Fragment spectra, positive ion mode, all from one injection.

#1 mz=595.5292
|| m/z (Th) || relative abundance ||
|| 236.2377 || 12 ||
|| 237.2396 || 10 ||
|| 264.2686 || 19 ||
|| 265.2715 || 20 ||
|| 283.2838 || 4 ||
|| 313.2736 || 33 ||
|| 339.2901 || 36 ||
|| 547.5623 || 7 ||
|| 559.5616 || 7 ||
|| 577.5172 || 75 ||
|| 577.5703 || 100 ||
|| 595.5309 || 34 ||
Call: The ion is C37H71O5+. Observed at 8.1 min.

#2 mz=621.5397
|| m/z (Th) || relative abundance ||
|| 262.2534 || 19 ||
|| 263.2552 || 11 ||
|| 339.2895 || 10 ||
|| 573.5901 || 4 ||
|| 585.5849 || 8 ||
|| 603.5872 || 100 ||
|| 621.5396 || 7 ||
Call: Ion formula probably C39H73O5+. Much of the strong signal is not assigned to this ion. Observed at 8.2 min.

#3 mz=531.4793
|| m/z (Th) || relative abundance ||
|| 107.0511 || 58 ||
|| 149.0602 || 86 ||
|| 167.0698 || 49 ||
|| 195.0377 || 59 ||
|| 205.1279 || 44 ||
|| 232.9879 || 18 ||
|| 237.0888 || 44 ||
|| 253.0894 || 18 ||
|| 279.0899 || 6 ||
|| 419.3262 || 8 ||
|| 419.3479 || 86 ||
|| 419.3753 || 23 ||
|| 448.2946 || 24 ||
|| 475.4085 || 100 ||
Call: Ion formula probably C35H63O3+. A better scan would help confirm this. Observed at 8.3 min.

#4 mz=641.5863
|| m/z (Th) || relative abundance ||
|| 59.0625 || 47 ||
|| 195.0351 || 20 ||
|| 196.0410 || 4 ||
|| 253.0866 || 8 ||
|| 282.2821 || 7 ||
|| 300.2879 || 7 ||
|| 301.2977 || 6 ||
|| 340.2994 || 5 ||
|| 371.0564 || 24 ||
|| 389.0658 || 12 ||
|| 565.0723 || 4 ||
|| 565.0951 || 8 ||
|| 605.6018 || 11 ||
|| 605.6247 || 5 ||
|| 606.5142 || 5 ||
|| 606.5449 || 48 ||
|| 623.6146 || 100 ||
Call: Ion formula probably C38H77N2O5+. Observed at 8.3 min.

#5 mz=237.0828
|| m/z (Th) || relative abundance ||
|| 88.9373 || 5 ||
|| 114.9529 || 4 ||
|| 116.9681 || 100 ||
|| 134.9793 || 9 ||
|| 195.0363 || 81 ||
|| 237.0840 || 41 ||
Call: Probably not a sample metabolite as such: calcium adduct ion, CaC8H21O3S+. Confidence 0.93. Observed at 8.3 min.

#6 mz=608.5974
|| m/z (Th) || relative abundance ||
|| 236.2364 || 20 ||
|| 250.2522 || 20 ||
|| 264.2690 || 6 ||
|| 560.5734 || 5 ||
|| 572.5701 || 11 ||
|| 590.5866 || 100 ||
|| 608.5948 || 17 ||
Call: A weak lead: Cer 39:1;O2, C39H77NO3, [M+H]+. Confidence 0.62. Observed at 8.3 min.
Annotated peaks: 608.5948 C39H78NO3+ (precursor) | 590.5866 C39H76NO2+ (H2O lost) | 560.5734 C38H74NO+ (CH4O2 lost) | 264.2690 C18H34N+ | 250.2522 C17H32N+ | 236.2364 C16H30N+

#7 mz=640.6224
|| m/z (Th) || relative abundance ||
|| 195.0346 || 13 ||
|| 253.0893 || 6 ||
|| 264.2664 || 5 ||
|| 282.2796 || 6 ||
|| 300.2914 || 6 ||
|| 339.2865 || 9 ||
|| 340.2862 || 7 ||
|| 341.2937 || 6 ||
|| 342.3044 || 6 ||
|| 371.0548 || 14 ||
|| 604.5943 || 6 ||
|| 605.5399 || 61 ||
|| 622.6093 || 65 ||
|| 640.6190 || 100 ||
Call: Probably Cer 40:0;O3, C40H81NO4, as [M+H]+. Observed at 8.3 min.

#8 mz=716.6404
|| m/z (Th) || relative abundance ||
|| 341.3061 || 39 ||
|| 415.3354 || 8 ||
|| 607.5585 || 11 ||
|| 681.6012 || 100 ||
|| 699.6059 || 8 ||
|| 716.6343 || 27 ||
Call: Tentatively CCCCCCCCCCCCCCCCCC(=O)OCC(O)COCC(CO)OC(=O)CCCCCCCCCCCCCCCCC or a related isomer (C42H82O7, [M+NH4]+). Confidence 0.53. Observed at 8.4 min.
Candidates for C42H82O7 [M+NH4]+, with the chance of each: CCCCCCCCCCCCCCCCCC(=O)OCC(O)COCC(O)COC(=O)CCCCCCCCCCCCCCCCC, p=0.12 | CCCCCCCCCCCCCCCCCC(=O)OCC(COCC(O)CO)OC(=O)CCCCCCCCCCCCCCCCC, p=0.07 | CCCCCCCCCCCCCCCCCC(=O)OC(CO)COCC(CO)OC(=O)CCCCCCCCCCCCCCCCC, p=0.06 | CCCCCCCCCCCCCCCCCC(=O)OCC(O)COCC(CO)OC(=O)CCCCCCCCCCCCCCCCC, p=0.04 | CCCCCCCCCCCCCCCCCC(=O)OCC(COC(=O)CCCCCCCCCCCCCCCCC)OCC(O)CO (in silico), p=0.03 | not listed, p=0.68
Annotated peaks: 716.6343 C42H86NO7+ (precursor) | 681.6012 C42H81O6+ (H2O + NH3 lost) | 341.3061 C21H41O3+

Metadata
Sample origin: Homo sapiens
Sample: material: fasted plasma; method: positive mode QTOF; clinical group: bipolar disorder (type I)
Title: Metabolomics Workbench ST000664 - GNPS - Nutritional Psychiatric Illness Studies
